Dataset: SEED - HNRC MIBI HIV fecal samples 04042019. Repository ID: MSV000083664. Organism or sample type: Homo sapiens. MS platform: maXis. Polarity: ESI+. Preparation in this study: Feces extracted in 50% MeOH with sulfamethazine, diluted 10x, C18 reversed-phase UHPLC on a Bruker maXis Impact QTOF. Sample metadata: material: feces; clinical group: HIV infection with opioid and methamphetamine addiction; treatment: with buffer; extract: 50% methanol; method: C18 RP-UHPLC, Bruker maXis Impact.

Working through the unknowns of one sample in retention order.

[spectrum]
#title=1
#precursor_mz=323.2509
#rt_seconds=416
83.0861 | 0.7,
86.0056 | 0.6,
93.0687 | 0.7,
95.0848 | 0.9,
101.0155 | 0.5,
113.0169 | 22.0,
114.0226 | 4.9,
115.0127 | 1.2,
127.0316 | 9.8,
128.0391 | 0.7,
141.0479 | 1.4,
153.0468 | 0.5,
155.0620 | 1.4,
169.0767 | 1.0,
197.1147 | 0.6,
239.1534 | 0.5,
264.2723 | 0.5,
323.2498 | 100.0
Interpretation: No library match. Candidate ion formulas, none certain: C19H35N2S+ (66% of fragment height).

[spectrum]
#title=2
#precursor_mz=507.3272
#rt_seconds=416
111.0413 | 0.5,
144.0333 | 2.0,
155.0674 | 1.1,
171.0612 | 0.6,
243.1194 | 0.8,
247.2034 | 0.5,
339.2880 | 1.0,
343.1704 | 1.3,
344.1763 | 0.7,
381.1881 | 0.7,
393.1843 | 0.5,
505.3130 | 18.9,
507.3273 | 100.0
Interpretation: Best ion formula, uncertain: C27H48NaO7+. This ion alone may not settle the call.

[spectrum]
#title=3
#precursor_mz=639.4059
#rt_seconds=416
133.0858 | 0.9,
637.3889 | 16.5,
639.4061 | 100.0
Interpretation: The ion is C33H60NaO10+. This ion alone may not settle the call.

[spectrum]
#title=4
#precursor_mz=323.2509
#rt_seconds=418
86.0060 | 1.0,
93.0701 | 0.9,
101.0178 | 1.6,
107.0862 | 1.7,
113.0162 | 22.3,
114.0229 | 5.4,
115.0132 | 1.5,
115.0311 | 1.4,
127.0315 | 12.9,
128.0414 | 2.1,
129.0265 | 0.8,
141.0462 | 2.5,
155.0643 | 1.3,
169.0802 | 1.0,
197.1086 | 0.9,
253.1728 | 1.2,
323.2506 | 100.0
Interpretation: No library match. Candidate ion formulas, none certain: C19H35N2S+ (49% of fragment height).

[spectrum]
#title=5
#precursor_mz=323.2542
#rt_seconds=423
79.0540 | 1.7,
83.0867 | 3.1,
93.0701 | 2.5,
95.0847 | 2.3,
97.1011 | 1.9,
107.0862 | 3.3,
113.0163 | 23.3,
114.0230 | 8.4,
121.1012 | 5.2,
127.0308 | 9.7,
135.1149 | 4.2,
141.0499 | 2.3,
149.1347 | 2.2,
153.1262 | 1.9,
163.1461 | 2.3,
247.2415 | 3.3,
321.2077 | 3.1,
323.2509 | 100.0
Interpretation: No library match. Formula: undetermined. Small ions: 121.1012 C9H13+, 97.1011 C7H13+, 95.0847 C7H11+, 93.0701 C7H9+, 79.0540 C6H7+.

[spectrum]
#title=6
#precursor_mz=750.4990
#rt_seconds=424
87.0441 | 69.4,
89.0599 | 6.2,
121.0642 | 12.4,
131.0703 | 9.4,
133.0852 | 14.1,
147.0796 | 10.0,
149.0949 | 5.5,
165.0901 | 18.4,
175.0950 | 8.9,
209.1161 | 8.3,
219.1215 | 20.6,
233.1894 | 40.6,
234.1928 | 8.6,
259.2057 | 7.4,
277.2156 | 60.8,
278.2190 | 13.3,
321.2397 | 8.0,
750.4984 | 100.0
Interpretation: Tentatively CCCCCCCCc1ccc(OCCOCCOCCOCCOCCOCCOCCOCCOCCOCCOCCOC(C)=O)cc1 or a related isomer (C38H68O13, [M+NH4]+). (p = 0.51).
Peak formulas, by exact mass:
  87.0441: C4H7O2+
  89.0599: C4H9O2+
  121.0642: C8H9O+
  131.0703: C6H11O3+
  133.0852: C6H13O3+
  147.0796: C10H11O+
  149.0949: C10H13O+
  165.0901: C10H13O2+
  175.0950: C8H15O4+
  209.1161: C12H17O3+
  219.1215: C10H19O5+
  233.1894: C16H25O+
  259.2057: C18H27O+
  277.2156: C18H29O2+
  321.2397: C20H33O3+
  750.4984: C38H72NO13+ precursor
Possible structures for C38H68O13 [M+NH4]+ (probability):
  CCCCCCCCc1ccc(OCCOCCOCCOCCOCCOCCOCCOCCOCCOCCOCCOC(C)=O)cc1: 0.30
  CC(=O)OCCOCCOCCOCCOCCOCCOCCOCCOCCOCCOCCOc1ccc(C(C)(C)CC(C)(C)C)cc1 (in silico): 0.11
  other: 0.59

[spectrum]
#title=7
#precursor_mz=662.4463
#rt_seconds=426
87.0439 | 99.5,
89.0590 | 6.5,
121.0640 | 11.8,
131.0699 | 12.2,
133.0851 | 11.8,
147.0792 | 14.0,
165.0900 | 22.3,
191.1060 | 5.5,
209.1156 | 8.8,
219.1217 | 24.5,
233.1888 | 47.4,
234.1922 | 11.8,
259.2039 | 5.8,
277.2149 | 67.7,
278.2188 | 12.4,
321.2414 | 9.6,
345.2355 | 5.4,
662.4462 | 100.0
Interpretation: Tentatively CCCCCCCCc1ccc(OCCOCCOCCOCCOCCOCCOCCOCCOCCOC(C)=O)cc1 or a related isomer (C34H60O11, [M+NH4]+). (p = 0.52).
Peak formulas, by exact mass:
  87.0439: C4H7O2+
  89.0590: C4H9O2+
  121.0640: C8H9O+
  131.0699: C6H11O3+
  133.0851: C6H13O3+
  147.0792: C10H11O+
  165.0900: C10H13O2+
  191.1060: C12H15O2+
  209.1156: C12H17O3+
  219.1217: C10H19O5+
  233.1888: C16H25O+
  259.2039: C18H27O+
  277.2149: C18H29O2+
  321.2414: C20H33O3+
  662.4462: C34H64NO11+ precursor
Possible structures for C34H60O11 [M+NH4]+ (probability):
  CCCCCCCCc1ccc(OCCOCCOCCOCCOCCOCCOCCOCCOCCOC(C)=O)cc1: 0.22
  CC(=O)OCCOCCOCCOCCOCCOCCOCCOCCOCCOc1ccc(C(C)(C)CC(C)(C)C)cc1 (in silico): 0.06
  other: 0.72

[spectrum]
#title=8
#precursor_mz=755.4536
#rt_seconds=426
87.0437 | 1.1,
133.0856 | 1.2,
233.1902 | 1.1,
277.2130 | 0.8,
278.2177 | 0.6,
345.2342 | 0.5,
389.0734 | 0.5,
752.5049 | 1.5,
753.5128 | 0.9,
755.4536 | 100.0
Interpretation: C38H68NaO13+; most likely C38H68O13 as [M+Na]+. No structure assigned. This ion alone may not settle the call. (p = 0.88).
Peak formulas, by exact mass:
  87.0437: C4H7O2+
  133.0856: C6H13O3+
  233.1902: C16H25O+
  277.2130: C16H30NaO2+
  755.4536: C38H68NaO13+ precursor

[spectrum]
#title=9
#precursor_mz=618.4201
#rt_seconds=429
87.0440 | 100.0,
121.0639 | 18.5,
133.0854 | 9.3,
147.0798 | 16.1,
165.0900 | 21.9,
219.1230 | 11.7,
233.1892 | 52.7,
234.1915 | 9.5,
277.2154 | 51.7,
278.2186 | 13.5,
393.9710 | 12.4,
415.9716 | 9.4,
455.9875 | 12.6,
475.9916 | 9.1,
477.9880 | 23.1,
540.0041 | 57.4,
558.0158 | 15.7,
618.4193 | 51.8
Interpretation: Tentatively CCCCCCCCc1ccc(OCCOCCOCCOCCOCCOCCOCCOCCOC(C)=O)cc1 or a related isomer (C32H56O10, [M+NH4]+). (p = 0.51).
Peak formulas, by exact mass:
  87.0440: C4H7O2+
  121.0639: C8H9O+
  133.0854: C6H13O3+
  147.0798: C10H11O+
  165.0900: C10H13O2+
  219.1230: C10H19O5+
  233.1892: C16H25O+
  277.2154: C18H29O2+
  618.4193: C32H60NO10+ precursor
Possible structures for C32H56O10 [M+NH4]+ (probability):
  CCCCCCCCc1ccc(OCCOCCOCCOCCOCCOCCOCCOCCOC(C)=O)cc1: 0.28
  CC(=O)OCCOCCOCCOCCOCCOCCOCCOCCOc1ccc(C(C)(C)CC(C)(C)C)cc1 (in silico): 0.11
  other: 0.61

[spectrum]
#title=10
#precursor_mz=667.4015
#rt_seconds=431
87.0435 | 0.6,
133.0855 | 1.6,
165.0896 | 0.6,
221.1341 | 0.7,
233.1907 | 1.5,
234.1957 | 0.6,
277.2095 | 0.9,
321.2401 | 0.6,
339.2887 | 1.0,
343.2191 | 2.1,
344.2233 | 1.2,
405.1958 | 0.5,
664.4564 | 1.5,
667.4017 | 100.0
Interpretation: The ion is C34H60NaO11+. This ion alone may not settle the call.

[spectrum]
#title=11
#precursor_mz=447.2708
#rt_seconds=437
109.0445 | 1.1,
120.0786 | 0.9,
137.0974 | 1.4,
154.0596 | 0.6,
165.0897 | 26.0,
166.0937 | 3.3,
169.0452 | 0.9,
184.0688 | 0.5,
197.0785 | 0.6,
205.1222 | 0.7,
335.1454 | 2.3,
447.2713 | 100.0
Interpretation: Best ion formula, uncertain: C24H40NaO6+. This scan alone may not settle the call. (p = 0.89).
Peak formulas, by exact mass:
  165.0897: C10H13O2+
  335.1454: C16H24NaO6+
  447.2713: C24H40NaO6+ precursor

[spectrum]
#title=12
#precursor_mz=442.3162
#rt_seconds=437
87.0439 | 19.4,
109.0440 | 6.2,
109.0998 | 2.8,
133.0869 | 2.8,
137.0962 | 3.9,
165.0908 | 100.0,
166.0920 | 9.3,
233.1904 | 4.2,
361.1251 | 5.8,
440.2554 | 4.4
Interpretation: Best ion formula, uncertain: C24H44NO6+. This scan alone may not settle the call. (p = 0.70).
Peak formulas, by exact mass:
  87.0439: C4H7O2+
  165.0908: C10H13O2+
  233.1904: C16H25O+

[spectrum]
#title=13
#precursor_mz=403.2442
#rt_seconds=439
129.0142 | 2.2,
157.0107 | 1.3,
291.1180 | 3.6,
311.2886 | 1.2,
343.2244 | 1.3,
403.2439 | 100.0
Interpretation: C22H36NaO5+; most likely C22H36O5 as [M+Na]+. No structure assigned. (p = 0.74).
Peak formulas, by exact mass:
  157.0107: C4H6NaO5+
  291.1180: C14H20NaO5+
  403.2439: C22H36NaO5+ precursor

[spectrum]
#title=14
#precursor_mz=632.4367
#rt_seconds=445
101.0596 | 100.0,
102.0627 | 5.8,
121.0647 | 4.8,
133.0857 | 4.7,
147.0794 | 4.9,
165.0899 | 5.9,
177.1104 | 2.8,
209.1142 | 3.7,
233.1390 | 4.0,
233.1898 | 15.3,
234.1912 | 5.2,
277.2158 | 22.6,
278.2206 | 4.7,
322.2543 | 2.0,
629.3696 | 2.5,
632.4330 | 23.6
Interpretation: Tentatively CCCCCCCCc1ccc(OCCOCCOCCOCCOCCOCCOCCOCCC(=O)OCC)cc1 or a related isomer (C33H58O10, [M+NH4]+). (p = 0.51).
Peak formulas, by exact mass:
  101.0596: C5H9O2+
  121.0647: C8H9O+
  133.0857: C6H13O3+
  147.0794: C10H11O+
  165.0899: C10H13O2+
  233.1898: C16H25O+
  277.2158: C18H29O2+
  632.4330: C33H62NO10+ precursor
Possible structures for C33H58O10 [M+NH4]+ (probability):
  CCC(=O)OCCOCCOCCOCCOCCOCCOCCOCCOc1ccc(C(C)(C)CC(C)(C)C)cc1 (in silico): 0.08
  CCCCCCCCc1ccc(OCCOCCOCCOCCOCCOCCOCCOCCC(=O)OCC)cc1: 0.03
  other: 0.89

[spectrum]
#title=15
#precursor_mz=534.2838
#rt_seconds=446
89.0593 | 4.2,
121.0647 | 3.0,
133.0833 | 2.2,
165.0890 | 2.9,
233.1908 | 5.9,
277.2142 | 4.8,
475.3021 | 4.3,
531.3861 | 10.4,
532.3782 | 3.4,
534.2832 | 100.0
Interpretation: Best ion formula, uncertain: C27H45NNaO6S+. This scan alone may not settle the call.

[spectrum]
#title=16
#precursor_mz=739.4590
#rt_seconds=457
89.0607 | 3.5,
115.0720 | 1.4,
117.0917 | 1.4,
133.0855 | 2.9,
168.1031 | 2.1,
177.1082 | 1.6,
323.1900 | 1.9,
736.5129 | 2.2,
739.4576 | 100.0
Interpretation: The ion is C38H68NaO12+. This ion alone may not settle the call.

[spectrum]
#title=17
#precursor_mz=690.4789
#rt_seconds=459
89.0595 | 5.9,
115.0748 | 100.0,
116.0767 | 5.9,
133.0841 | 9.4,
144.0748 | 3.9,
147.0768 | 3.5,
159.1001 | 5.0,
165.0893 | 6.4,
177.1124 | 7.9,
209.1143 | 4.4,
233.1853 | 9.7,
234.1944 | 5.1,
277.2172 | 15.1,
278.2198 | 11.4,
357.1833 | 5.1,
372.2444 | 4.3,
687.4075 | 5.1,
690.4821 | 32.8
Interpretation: Tentatively CCCCCCCCc1ccc(OCCOCCOCCOCCOCCOCCOCCOCCOCCOC(=O)CCC)cc1 (C36H64O11, [M+NH4]+). This scan alone may not settle the call. (p = 0.56).
Peak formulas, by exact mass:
  89.0595: C4H9O2+
  115.0748: C6H11O2+
  159.1001: C8H15O3+
  177.1124: C8H17O4+
  357.1833: C25H25O2+
  690.4821: C36H68NO11+ precursor
Possible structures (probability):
  CCCCCCCCc1ccc(OCCOCCOCCOCCOCCOCCOCCOCCOCCOC(=O)CCC)cc1 as [M+NH4]+: 0.56
  C=COCCOCCOCCOCCOCCOCCOCCOCCOCCOCCOc1ccc(CCCCCCCC)cc1 as [M+NH4]+: 0.06
  CCCCCCCCc1ccc(OCCOCCOCCOCCOCCOCCOCCOCCOCCOCCOCCN)cc1 as [M+H]+: 0.04
  other: 0.34

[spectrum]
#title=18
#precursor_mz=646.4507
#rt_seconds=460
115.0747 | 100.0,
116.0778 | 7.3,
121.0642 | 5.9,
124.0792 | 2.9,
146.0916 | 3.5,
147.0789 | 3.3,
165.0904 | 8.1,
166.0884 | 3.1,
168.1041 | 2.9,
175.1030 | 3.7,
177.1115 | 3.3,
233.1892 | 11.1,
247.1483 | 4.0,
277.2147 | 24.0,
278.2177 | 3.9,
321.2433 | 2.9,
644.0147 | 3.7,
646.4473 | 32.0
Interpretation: Tentatively CCCCCCCCc1ccc(OCCOCCOCCOCCOCCOCCOCCOCCOC(=O)CCC)cc1 (C34H60O10, [M+NH4]+). Class: Benzene and substituted derivatives. (p = 0.68).
Peak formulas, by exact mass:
  115.0747: C6H11O2+
  121.0642: C8H9O+
  165.0904: C10H13O2+
  233.1892: C16H25O+
  277.2147: C18H29O2+
  646.4473: C34H64NO10+ precursor
Possible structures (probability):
  CCCCCCCCc1ccc(OCCOCCOCCOCCOCCOCCOCCOCCOC(=O)CCC)cc1 as [M+NH4]+: 0.68
  CCCCCCCCc1ccc(OCCOCCOCCOCCOCCOCCOCCOCCOCCOCCN)cc1 as [M+H]+: 0.05
  C=COCCOCCOCCOCCOCCOCCOCCOCCOCCOc1ccc(CCCCCCCC)cc1 as [M+NH4]+: 0.05
  other: 0.22

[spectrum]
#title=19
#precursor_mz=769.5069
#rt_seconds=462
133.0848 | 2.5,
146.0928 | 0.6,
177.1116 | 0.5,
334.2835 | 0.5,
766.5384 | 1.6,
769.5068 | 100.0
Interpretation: C40H74NaO12+; most likely C40H74O12 as [M+Na]+. No structure assigned. Class: Benzene and substituted derivatives. This ion alone may not settle the call. (p = 0.83).
Peak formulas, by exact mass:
  133.0848: C6H13O3+
  177.1116: C8H17O4+
  769.5068: C40H74NaO12+ precursor

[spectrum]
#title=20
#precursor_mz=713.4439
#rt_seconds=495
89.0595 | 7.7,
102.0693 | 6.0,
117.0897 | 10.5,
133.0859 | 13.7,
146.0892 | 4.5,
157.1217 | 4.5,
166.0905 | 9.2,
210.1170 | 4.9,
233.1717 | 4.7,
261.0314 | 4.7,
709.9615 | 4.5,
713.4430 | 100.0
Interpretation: The ion is C36H66NaO12+. This ion alone may not settle the call.

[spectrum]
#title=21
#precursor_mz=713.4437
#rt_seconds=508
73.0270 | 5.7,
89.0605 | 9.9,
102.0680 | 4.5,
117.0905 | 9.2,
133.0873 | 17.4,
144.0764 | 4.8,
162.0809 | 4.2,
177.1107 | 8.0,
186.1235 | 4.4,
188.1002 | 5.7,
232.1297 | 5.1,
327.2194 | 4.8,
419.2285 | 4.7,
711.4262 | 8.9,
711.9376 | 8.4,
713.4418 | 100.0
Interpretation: Best ion formula, uncertain: C36H66NaO12+. This ion alone may not settle the call.

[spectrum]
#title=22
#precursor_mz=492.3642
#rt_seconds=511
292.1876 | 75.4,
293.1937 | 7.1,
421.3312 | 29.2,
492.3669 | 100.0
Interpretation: C27H51NNaO5+; most likely C27H51NO5 as [M+Na]+. No structure assigned. Class: Carboxylic acids and derivatives. (p = 0.79).
Peak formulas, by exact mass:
  292.1876: C15H27NNaO3+
  421.3312: C26H45O4+ (CH6NNaO lost)
  492.3669: C27H51NNaO5+ precursor

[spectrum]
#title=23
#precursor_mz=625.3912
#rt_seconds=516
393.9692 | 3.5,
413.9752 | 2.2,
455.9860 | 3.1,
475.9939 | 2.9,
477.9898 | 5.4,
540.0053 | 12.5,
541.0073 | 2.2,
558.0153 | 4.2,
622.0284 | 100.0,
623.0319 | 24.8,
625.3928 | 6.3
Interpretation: Best ion formula, uncertain: C34H57O10+. This spectrum alone may not be enough to confirm it. Some main peaks are unassigned, so the spectrum may be mixed.

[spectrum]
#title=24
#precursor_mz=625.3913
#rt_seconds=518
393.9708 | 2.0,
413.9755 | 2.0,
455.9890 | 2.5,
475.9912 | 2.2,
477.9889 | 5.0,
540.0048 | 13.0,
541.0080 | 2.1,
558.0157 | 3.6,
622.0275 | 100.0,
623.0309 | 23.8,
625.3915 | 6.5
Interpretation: Best ion formula, uncertain: C32H58NaO10+. This ion alone may not settle the call. Some main peaks are unassigned, so the spectrum may be mixed.

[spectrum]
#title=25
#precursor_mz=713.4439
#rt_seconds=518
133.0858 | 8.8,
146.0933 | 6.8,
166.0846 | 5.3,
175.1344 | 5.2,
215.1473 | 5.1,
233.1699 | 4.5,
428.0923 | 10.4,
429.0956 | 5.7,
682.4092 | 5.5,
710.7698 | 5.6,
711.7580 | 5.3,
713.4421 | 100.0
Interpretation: Best ion formula, uncertain: C36H66NaO12+. This ion alone may not settle the call.
